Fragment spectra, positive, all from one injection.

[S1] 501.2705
> 85.0286(51) "C4H5O2+"
> 201.1257(45)
> 205.1217(62) "C13H17O2+"
> 229.1236(82) "C15H17O2+"
> 233.1543(64) "C15H21O2+"
> 245.1551(70) "C16H21O2+"
> 247.1338(189) "C15H19O3+"
> 265.1439(81) "C15H21O4+"
> 303.1956(1000) "C19H27O3+"
> 321.2048(132) "C19H29O4+"
> 334.7556(48)
> 334.7900(67)
> 334.8238(48)
> 339.1209(48)
> 339.2169(44) "C19H31O5+"
ID: Best ion formula, uncertain: C25H41O10+. (p = 0.51). Elutes at 5.9 min.

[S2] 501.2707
> 85.0292(50) "C4H5O2+"
> 167.0696(58) "C9H11O3+"
> 187.1120(57) "C13H15O+"
> 201.1269(56) "C14H17O+"
> 205.1217(51) "C13H17O2+"
> 223.1330(98) "C13H19O3+"
> 229.1228(69) "C15H17O2+"
> 235.1328(71) "C14H19O3+"
> 247.1326(211) "C15H19O3+"
> 265.1435(68) "C15H21O4+"
> 303.1956(1000) "C19H27O3+"
> 303.2305(49)
> 321.2065(146) "C19H29O4+"
> 339.2173(94) "C19H31O5+"
> 501.2651(103) "C25H41O10+ (precursor)"
ID: Best ion formula, uncertain: C25H41O10+. (p = 0.51). Elutes at 5.9 min.

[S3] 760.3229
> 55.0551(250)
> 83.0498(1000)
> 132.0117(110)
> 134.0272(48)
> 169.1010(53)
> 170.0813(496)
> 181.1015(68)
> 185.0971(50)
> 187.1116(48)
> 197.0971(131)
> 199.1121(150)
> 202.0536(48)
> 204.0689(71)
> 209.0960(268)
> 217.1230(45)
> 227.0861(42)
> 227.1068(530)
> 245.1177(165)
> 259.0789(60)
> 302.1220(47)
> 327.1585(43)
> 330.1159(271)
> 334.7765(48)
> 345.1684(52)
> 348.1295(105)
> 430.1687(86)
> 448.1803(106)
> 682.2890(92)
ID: Small ions: 169.1010 C13H13+, 83.0498 C5H7O+, 55.0551 C4H7+. Elutes at 5.9 min.

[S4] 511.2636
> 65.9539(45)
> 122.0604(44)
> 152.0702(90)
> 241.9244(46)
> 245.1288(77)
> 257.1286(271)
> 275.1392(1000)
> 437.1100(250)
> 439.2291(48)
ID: Best ion formula, uncertain: C27H41O7S+. What was isolated is the M+2 isotope of that ion. Elutes at 5.9 min.

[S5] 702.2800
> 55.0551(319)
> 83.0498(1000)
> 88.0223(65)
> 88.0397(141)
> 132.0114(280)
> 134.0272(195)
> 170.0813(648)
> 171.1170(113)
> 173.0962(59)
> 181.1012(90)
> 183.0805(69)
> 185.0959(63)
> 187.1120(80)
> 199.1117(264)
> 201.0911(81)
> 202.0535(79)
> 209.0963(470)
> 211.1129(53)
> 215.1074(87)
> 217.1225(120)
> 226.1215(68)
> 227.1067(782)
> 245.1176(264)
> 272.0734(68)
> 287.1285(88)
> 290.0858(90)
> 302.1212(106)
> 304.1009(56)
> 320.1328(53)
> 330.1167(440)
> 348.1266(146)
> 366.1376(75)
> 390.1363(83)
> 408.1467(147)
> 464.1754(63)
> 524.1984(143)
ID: Candidate ion formulas, none certain: C32H48NO14S+ 0.62. If C32H48NO14S+: main product ions: 524.1984 C21H34NO14+, 408.1467 C20H26NO6S+, 390.1363 C20H24NO5S+, 366.1376 C18H24NO5S+, 348.1266 C18H22NO4S+, 330.1167 C18H20NO3S+, 304.1009 C16H18NO3S+, 302.1212 C17H20NO2S+, 290.0858 C15H16NO3S+, 287.1285 C17H19O4+, 272.0734 C15H14NO2S+, 245.1176 C15H17O3+, 227.1067 C15H15O2+, 217.1225 C14H17O2+, 215.1074 C14H15O2+, 211.1129 C15H15O+, 209.0963 C15H13O+, 202.0535 C8H12NO3S+, 201.0911 C13H13O2+, 199.1117 C14H15O+, 187.1120 C13H15O+, 185.0959 C13H13O+, 183.0805 C13H11O+, 181.1012 C14H13+, 173.0962 C12H13O+, 171.1170 C13H15+, 170.0813 C8H12NO3+, 83.0498 C5H7O+, 55.0551 C4H7+. Elutes at 5.8 min.

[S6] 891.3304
> 75.0623(51)
> 153.0545(159) "C8H9O3+"
> 167.0703(431) "C9H11O3+"
> 175.0757(122) "C11H11O2+"
> 191.0702(123) "C11H11O3+"
> 199.0768(82)
> 205.9615(65)
> 307.0970(159) "C19H15O4+"
> 319.0965(313) "C20H15O4+"
> 323.1282(156) "C20H19O4+"
> 339.1226(547) "C20H19O5+"
> 341.1382(65) "C20H21O5+"
> 351.1229(1000) "C21H19O5+"
> 504.2290(64)
> 504.3046(65)
> 739.1013(74)
> 747.6238(137)
> 794.4471(68)
> 826.5213(75)
> 864.8695(69)
ID: Ion C43H55O20+, likely [M+H]+ of C43H54O20; structure open. (p = 0.71). Elutes at 5.9 min.

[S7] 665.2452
> 85.0289(199) "C4H5O2+"
> 98.0041(51)
> 137.0599(1000) "C8H9O2+"
> 161.0599(234) "C10H9O2+"
> 163.0753(256) "C10H11O2+"
> 175.0757(939) "C11H11O2+"
> 187.0766(73)
> 199.0756(137) "C13H11O2+"
> 236.8456(62)
> 247.0751(66) "C17H11O2+"
> 251.1075(82) "C17H15O2+"
> 279.1012(205) "C18H15O3+"
> 291.1017(364) "C19H15O3+"
> 311.1279(733) "C19H19O4+"
> 323.1276(699) "C20H19O4+"
> 325.1429(88) "C20H21O4+"
> 375.1748(70)
> 521.0514(61)
> 552.4983(59)
ID: [M+H-H2O]+ of C32H42O16; a weak lead is COc1cc(C2Oc3c(OC)cc(C=CCOC4OC(CO)C(O)C(O)C4O)cc3C2CO)ccc1OC1OC(CO)C(O)C(O)C1O or something close to it. Likely class: 2-arylbenzofuran flavonoids. (p = 0.52). Elutes at 5.8 min.

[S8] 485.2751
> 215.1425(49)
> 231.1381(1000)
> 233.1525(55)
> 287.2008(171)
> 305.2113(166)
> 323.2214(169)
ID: Candidate ion formulas, none certain: C25H41O9+ 0.89. If C25H41O9+: peaks explained: 323.2214 C19H31O4+, 305.2113 C19H29O3+, 287.2008 C19H27O2+, 231.1381 C15H19O2+, 215.1425 C15H19O+. Neutral losses: C6H10O5 to 323.2214, C6H12O6 to 305.2113. Elutes at 5.8 min.

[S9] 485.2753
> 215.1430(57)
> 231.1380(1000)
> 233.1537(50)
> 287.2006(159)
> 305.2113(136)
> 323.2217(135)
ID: Candidate ion formulas, none certain: C25H41O9+ 0.78; C26H45O4S2+ 0.09. If C25H41O9+: main product ions: 323.2217 C19H31O4+, 305.2113 C19H29O3+, 287.2006 C19H27O2+, 233.1537 C15H21O2+, 231.1380 C15H19O2+, 215.1430 C15H19O+. Neutral losses: C6H10O5 to 323.2217, C6H12O6 to 305.2113. Elutes at 5.8 min.

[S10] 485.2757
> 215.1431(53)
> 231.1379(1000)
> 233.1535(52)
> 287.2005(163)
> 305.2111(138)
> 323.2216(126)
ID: Candidate ion formulas, none certain: C25H41O9+ 0.60; C26H37N4O5+ 0.14; C26H45O4S2+ 0.11. If C25H41O9+: peaks explained: 323.2216 C19H31O4+, 305.2111 C19H29O3+, 287.2005 C19H27O2+, 233.1535 C15H21O2+, 231.1379 C15H19O2+, 215.1431 C15H19O+. Neutral losses: C6H10O5 to 323.2216, C6H12O6 to 305.2111. Elutes at 5.8 min.

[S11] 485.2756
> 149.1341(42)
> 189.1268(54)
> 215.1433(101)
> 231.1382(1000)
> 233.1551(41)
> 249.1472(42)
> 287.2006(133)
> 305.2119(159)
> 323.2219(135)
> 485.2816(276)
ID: Candidate ion formulas, none certain: C26H37N4O5+ 0.09. Neutral losses: C6H10O5 to 323.2219, C6H12O6 to 305.2119. Elutes at 5.8 min.

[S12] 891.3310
> 153.0546(160) "C8H9O3+"
> 167.0704(443) "C9H11O3+"
> 175.0753(112) "C11H11O2+"
> 179.0704(52) "C10H11O3+"
> 187.0757(74) "C12H11O2+"
> 191.0696(85) "C11H11O3+"
> 199.0752(52) "C13H11O2+"
> 307.0966(144) "C19H15O4+"
> 319.0968(424) "C20H15O4+"
> 320.1032(46)
> 321.1119(60) "C20H17O4+"
> 323.1277(108) "C20H19O4+"
> 339.1229(524) "C20H19O5+"
> 341.1380(72) "C20H21O5+"
> 351.1229(1000) "C21H19O5+"
> 353.1384(42) "C21H21O5+"
> 369.1329(67) "C21H21O6+"
ID: Best ion formula, uncertain: C43H55O20+. (p = 0.73). Elutes at 5.9 min.

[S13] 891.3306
> 112.9444(47)
> 153.0548(160) "C8H9O3+"
> 167.0705(422) "C9H11O3+"
> 175.0756(100) "C11H11O2+"
> 187.0757(64) "C12H11O2+"
> 191.0708(89) "C11H11O3+"
> 199.0749(52) "C13H11O2+"
> 244.1758(42)
> 276.0794(44)
> 301.2379(41) "C17H33O4+"
> 307.0967(168) "C19H15O4+"
> 319.0966(429) "C20H15O4+"
> 331.8182(41)
> 334.7334(48)
> 334.7685(99)
> 334.8034(65)
> 339.1227(514) "C20H19O5+"
> 341.1402(66) "C20H21O5+"
> 351.1232(1000) "C21H19O5+"
> 353.1372(65) "C21H21O5+"
> 369.1338(105) "C21H21O6+"
> 399.8749(44)
> 637.6395(43)
> 746.3622(65)
ID: Ion C43H55O20+, likely [M+H]+ of C43H54O20; structure open. (p = 0.71). Elutes at 5.9 min.

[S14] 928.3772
> 83.0498(1000) "C5H7O+"
> 145.0608(303)
> 157.1000(48)
> 169.1013(53) "C13H13+"
> 177.0335(87)
> 181.1010(87) "C14H13+"
> 183.0806(54) "C13H11O+"
> 185.0962(48) "C13H13O+"
> 186.0584(59)
> 191.0489(59)
> 193.1012(43) "C15H13+"
> 197.0964(52) "C14H13O+"
> 199.1118(156) "C14H15O+"
> 209.0956(254) "C15H13O+"
> 217.1218(65) "C14H17O2+"
> 227.1057(520) "C15H15O2+"
> 229.1212(45) "C13H18NaO2+"
> 245.1176(103) "C15H17O3+"
> 259.0775(56)
> 309.1479(56)
> 327.1596(58) "C20H23O4+"
> 345.1678(47) "C18H26NaO5+"
> 349.8357(48)
> 359.1393(56)
> 387.1388(196) "C28H19O2+"
> 405.1453(66)
> 483.1335(41)
> 505.2010(61)
> 548.6144(48)
> 568.1483(43) "C19H31NNaO17+"
> 628.0073(45)
> 721.3044(95)
> 739.3159(62)
> 799.3319(83)
> 839.5826(62)
> 853.3441(144) "C39H58NaO19+"
ID: Best ion formula, uncertain: C41H63NNaO21+. This ion alone may not settle the call. (p = 0.61). Elutes at 5.9 min.

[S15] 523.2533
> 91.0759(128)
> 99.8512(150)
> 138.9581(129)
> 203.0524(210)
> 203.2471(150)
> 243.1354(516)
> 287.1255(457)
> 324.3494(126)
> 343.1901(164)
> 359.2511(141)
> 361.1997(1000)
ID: Neutral losses: C6H10O5 to 361.1997, C6H12O6 to 343.1901. Small ions: 91.0759 C4H11O2+. Elutes at 5.9 min.

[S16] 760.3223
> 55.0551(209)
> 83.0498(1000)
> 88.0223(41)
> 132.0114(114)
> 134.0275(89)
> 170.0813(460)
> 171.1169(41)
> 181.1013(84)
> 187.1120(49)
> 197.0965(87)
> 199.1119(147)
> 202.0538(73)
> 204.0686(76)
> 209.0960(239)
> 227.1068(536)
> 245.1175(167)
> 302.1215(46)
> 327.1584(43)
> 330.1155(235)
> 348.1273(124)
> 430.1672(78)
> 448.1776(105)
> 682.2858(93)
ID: Small ions: 83.0498 C5H7O+, 55.0551 C4H7+. Elutes at 5.9 min.

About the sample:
Organism or sample type: Arnoglossum plantagineum
Acquired on: Orbitrap Fusion
Setting: botanical garden, adult live plants
Material: leaf
Dataset: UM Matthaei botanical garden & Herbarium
